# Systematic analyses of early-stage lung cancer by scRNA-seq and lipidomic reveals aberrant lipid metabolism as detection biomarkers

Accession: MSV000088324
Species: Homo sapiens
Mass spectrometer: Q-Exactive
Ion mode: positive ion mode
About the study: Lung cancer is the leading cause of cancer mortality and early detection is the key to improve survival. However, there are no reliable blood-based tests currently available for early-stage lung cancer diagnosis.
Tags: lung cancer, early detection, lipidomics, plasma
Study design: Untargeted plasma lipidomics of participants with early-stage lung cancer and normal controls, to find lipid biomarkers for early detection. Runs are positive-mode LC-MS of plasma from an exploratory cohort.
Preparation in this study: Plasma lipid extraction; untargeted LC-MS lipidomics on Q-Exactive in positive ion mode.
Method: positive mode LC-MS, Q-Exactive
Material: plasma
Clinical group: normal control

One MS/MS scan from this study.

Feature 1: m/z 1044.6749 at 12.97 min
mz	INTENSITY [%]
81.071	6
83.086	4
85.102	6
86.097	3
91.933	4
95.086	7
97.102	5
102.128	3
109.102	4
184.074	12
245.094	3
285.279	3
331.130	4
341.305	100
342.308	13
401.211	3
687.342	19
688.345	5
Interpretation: By mass alone: 97.102 C7H13+, 95.086 C7H11+, 85.102 C6H13+, 81.071 C6H9+.
